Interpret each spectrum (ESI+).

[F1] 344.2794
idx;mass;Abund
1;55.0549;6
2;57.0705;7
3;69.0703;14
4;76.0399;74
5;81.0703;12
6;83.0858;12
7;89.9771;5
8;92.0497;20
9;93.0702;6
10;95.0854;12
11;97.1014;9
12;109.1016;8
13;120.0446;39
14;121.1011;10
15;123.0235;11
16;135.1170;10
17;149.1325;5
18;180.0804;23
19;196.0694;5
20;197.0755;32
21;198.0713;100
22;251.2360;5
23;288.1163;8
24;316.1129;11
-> Best ion formula, uncertain: C19H38NO4+. Estimated probability 0.70. Retention 10.3 min.
Assigned peaks: 55.0549 C4H7+; 57.0705 C4H9+; 69.0703 C5H9+; 76.0399 C2H6NO2+; 81.0703 C6H9+; 83.0858 C6H11+; 92.0497 C6H6N+; 93.0702 C7H9+; 95.0854 C7H11+; 97.1014 C7H13+; 109.1016 C8H13+; 120.0446 C7H6NO+; 121.1011 C9H13+; 135.1170 C10H15+; 149.1325 C11H17+

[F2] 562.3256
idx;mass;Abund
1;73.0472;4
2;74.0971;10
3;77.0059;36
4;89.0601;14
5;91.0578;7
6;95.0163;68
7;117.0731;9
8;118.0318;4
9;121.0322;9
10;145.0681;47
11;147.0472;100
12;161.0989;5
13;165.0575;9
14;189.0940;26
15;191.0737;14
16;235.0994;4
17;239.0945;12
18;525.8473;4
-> Small ions: 89.0601 C4H9O2+, 74.0971 C4H12N+. No confident formula. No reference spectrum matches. Retention 10.5 min.

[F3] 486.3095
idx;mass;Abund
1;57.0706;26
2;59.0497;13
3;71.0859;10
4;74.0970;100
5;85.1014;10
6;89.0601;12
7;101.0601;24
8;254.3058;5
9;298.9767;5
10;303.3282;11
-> Small ions: 101.0601 C5H9O2+, 89.0601 C4H9O2+, 85.1014 C6H13+, 74.0970 C4H12N+, 71.0859 C5H11+, 59.0497 C3H7O+. Tentative formulas, best first: C22H48NO8S+, score 0.14. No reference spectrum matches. Retention 10.5 min.

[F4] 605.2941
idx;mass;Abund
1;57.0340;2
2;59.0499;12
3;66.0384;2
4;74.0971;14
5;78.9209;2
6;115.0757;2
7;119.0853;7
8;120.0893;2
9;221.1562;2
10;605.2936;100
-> Small ions: 119.0853 C9H11+, 115.0757 C6H11O2+, 74.0971 C4H12N+, 57.0340 C3H5O+. No confident formula. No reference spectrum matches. Retention 10.8 min.

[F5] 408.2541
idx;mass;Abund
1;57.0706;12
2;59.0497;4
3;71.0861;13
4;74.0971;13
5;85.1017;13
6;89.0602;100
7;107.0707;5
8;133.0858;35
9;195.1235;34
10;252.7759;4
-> Small ions: 133.0858 C6H13O3+, 107.0707 C4H11O3+, 89.0602 C4H9O2+, 85.1017 C6H13+, 74.0971 C4H12N+, 71.0861 C5H11+. Often a marker: 133.0858 (polyethylene glycol unit), 89.0602 (polyethylene glycol unit); isomers are possible. No confident formula. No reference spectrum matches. Retention 10.8 min.

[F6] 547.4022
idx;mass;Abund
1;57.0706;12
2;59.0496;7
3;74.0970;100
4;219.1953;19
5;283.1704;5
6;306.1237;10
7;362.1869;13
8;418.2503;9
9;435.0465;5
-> Small ions: 74.0970 C4H12N+, 59.0496 C3H7O+. Tentative formulas, best first: C32H56N2O3P+, score 0.11. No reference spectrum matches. Retention 11.0 min.

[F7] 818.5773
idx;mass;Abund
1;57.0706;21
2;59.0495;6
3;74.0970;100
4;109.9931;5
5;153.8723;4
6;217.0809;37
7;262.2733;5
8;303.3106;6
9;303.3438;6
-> Small ions: 74.0970 C4H12N+, 59.0495 C3H7O+. No confident formula. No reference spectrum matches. Retention 11.2 min.

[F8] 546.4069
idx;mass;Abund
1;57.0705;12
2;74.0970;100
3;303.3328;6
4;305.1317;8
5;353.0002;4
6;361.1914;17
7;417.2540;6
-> Small ions: 74.0970 C4H12N+, 57.0705 C4H9+. No confident formula. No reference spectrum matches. Retention 11.4 min.

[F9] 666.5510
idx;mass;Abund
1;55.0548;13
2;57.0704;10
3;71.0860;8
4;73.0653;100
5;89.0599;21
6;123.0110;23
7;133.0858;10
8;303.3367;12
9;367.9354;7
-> Tentative formulas, best first: C36H76NO9+, score 0.74. Under C36H76NO9+: main product ions: 73.0653 C4H9O+, 71.0860 C5H11+, 57.0704 C4H9+, 55.0548 C4H7+. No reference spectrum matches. Retention 11.8 min.

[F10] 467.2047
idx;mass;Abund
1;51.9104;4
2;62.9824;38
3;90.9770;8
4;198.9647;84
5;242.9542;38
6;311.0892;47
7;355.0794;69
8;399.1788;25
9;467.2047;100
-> Tentative formulas, best first: C20H36O10P+, score 0.34. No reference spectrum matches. Retention 13.9 min.

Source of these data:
Source given for the study: environmental samples
MS platform: Q Exactive HF
Preparation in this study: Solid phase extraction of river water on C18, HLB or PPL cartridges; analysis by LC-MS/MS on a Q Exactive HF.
Extract: HLB solid phase extraction
Material: river water dissolved organic matter
Title: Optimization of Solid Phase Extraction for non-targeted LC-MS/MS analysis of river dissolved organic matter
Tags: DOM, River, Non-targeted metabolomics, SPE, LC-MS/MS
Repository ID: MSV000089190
